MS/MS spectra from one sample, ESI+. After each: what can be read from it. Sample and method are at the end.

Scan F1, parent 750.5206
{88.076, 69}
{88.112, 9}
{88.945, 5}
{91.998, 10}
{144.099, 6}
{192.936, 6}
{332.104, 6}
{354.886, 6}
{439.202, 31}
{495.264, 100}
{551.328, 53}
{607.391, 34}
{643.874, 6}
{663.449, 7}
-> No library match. Ranked ion formulas (unconfirmed): C46H73NO5P+, score 0.09. Fragments with one fitting formula: 88.112 C5H14N+, 88.076 C4H10NO+. tR 17.9 min.

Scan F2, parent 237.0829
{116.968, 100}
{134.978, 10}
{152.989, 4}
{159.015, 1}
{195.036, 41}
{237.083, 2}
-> Reads as calcium adduct ion (CaC8H21O3S+). (p = 0.93). tR 18.0 min.

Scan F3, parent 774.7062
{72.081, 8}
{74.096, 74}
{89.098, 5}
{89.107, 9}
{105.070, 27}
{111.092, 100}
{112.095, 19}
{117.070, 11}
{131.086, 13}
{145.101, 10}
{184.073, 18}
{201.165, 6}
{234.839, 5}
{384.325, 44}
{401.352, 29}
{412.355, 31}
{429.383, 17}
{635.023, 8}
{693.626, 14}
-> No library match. No confident formula. Fragments with one fitting formula: 145.101 C11H13+, 131.086 C10H11+, 117.070 C9H9+, 111.092 C6H11N2+, 105.070 C8H9+, 89.107 C4H13N2+, 74.096 C4H12N+, 72.081 C4H10N+. tR 18.0 min.

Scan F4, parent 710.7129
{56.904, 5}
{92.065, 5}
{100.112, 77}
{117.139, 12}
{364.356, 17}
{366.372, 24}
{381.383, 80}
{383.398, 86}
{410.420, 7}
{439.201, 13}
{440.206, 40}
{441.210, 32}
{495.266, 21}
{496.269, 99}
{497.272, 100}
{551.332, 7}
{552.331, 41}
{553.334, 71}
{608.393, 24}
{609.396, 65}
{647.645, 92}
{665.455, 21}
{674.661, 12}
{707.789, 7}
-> Ion formula probably C44H92N3O3+. Another ion of the same compound would help confirm this. Much of the strong signal is not assigned to this ion. The spectrum may be mixed. tR 18.0 min.

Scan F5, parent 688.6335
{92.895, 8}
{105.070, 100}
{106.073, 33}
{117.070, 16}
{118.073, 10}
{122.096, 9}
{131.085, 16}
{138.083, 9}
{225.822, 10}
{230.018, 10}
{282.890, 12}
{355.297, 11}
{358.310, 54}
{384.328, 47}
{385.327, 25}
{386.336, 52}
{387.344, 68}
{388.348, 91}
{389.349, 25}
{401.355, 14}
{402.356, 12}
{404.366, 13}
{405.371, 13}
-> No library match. No confident formula. Fragments with one fitting formula: 131.085 C10H11+, 122.096 C8H12N+, 117.070 C9H9+, 105.070 C8H9+. tR 18.1 min.

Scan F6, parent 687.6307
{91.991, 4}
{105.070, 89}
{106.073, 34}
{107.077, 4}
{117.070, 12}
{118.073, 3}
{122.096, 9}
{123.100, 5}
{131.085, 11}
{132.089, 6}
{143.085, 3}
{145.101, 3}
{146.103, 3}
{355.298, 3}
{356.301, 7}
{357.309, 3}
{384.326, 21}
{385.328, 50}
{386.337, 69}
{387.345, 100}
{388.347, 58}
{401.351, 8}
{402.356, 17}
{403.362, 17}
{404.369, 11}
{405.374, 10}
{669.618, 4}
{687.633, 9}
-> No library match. No confident formula. Fragments with one fitting formula: 131.085 C10H11+, 122.096 C8H12N+, 117.070 C9H9+, 105.070 C8H9+. tR 18.1 min.

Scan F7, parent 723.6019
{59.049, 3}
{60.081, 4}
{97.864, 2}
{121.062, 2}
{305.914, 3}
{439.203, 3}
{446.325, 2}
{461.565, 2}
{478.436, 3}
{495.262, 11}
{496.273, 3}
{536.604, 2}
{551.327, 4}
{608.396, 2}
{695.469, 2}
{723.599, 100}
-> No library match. No confident formula. Fragments with one fitting formula: 60.081 C3H10N+, 59.049 C3H7O+. tR 18.1 min.

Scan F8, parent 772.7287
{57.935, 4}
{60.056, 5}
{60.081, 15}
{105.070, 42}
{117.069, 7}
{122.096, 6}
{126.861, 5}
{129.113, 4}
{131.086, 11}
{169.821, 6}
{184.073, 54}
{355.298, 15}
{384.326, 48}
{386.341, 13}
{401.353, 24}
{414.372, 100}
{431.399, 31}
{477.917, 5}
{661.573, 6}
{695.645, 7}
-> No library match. No confident formula. Fragments with one fitting formula: 131.086 C10H11+, 122.096 C8H12N+, 117.069 C9H9+, 105.070 C8H9+, 60.081 C3H10N+. tR 18.1 min.

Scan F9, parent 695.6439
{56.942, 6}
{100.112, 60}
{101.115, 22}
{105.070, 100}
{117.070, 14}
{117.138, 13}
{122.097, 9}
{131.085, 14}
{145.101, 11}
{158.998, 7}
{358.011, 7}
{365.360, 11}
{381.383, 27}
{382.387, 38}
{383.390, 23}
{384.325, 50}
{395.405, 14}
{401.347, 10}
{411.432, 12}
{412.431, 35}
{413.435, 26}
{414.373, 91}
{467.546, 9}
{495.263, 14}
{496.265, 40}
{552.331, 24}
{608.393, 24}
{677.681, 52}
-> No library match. Ranked ion formulas (unconfirmed): C46H83N2O2+, score 0.56. If C46H83N2O2+: fragments: 414.373 C28H48NO+, 413.435 C27H57O2+, 411.432 C26H55N2O+, 384.325 C26H42NO+, 383.390 C25H51O2+, 381.383 C24H49N2O+, 145.101 C11H13+, 131.085 C10H11+, 122.097 C8H12N+, 117.138 C6H17N2+, 117.070 C9H9+, 105.070 C8H9+, 100.112 C6H14N+. tR 18.1 min.

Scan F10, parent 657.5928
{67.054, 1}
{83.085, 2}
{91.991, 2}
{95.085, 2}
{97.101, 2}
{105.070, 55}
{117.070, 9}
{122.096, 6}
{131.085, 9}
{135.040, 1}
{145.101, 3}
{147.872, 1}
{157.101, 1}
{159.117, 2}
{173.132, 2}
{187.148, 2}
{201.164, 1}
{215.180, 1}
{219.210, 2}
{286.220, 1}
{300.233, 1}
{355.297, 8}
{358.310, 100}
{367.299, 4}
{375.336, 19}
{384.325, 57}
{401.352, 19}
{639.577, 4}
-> Ion formula probably C42H77N2O3+. (p = 0.65). tR 18.3 min.
Fragment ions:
m/z 639.577 C42H75N2O2+ (H2O lost)
m/z 401.352 C26H45N2O+
m/z 384.325 C26H42NO+
m/z 375.336 C24H43N2O+
m/z 358.310 C24H40NO+
m/z 131.085 C10H11+
m/z 122.096 C8H12N+
m/z 117.070 C9H9+
m/z 105.070 C8H9+

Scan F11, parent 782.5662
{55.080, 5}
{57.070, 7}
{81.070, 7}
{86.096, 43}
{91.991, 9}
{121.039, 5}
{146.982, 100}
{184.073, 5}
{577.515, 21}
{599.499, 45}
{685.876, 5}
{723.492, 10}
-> Probably PC 34:1, C42H82NO8P, as [M+Na]+. (p = 0.90). tR 18.4 min.
Fragment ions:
m/z 723.492 C39H73NaO8P+ (C3H9N lost)
m/z 146.982 C2H5NaO4P+
m/z 86.096 C5H12N+
m/z 81.070 C6H9+
m/z 57.070 C4H9+

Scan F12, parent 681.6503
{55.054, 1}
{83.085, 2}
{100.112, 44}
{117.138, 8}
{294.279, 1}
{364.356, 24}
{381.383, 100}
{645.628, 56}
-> [M+H]+ of C42H84N2O4; a weak lead is CCCCCCC(O)CCCCCCCCCCC(=O)NCCCCCCNC(=O)CCCCCCCCCCC(O)CCCCCC or something close to it. (p = 0.51). tR 18.4 min.
Chance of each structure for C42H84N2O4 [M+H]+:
CCCCCCC(O)CCCCCCCCCCC(=O)NCCCCCCNC(=O)CCCCCCCCCCC(O)CCCCCC: 51%
not listed: 49%
Fragment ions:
m/z 645.628 C42H81N2O2+ (2 H2O lost)
m/z 381.383 C24H49N2O+
m/z 364.356 C24H46NO+
m/z 117.138 C6H17N2+
m/z 100.112 C6H14N+

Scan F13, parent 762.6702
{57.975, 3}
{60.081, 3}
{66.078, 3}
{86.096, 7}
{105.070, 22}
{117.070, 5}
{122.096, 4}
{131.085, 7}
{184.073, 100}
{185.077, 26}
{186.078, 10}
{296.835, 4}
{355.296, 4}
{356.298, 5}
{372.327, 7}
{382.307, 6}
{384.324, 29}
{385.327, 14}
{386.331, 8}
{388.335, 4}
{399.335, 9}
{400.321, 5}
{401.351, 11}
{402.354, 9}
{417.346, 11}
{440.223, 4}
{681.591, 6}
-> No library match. No confident formula. Fragments with one fitting formula: 131.085 C10H11+, 117.070 C9H9+, 105.070 C8H9+, 86.096 C5H12N+. The spectrum may be mixed. tR 18.6 min.

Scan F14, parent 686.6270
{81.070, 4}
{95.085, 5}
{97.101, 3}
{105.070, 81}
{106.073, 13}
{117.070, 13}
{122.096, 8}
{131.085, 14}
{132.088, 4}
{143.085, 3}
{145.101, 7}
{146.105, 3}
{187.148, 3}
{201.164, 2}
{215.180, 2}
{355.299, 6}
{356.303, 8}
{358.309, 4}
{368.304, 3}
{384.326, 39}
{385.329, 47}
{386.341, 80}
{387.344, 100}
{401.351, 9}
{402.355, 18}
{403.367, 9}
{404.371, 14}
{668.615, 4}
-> Ion C44H81N2O3+, likely [M+H]+ of C44H80N2O3; structure open. Likely class: Fatty Acyls. The selected precursor is its M+1 isotope peak. (p = 0.76). tR 18.7 min.

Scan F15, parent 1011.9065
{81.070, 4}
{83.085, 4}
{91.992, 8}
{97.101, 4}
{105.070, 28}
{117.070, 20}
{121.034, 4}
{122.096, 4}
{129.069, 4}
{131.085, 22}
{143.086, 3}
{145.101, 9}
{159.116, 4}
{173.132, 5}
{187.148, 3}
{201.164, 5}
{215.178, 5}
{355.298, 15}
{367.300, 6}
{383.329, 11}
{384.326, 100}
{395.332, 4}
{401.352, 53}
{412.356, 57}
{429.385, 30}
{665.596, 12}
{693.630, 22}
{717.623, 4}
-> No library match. No confident formula. Fragments with one fitting formula: 173.132 C13H17+, 145.101 C11H13+, 131.085 C10H11+, 117.070 C9H9+, 105.070 C8H9+. tR 18.7 min.

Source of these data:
Organism or sample type: Homo sapiens
Mass spectrometer: Thermo Q Exactive Orbitrap
Preparation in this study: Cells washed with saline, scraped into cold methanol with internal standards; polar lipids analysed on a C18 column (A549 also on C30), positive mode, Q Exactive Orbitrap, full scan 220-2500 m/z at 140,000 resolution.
Material: lung cancer cells
Strain: A549
Genotype: wild type
Time: 24 hours
Treatment: 13C3 serine tracer
Method: reversed phase C30, positive mode
Data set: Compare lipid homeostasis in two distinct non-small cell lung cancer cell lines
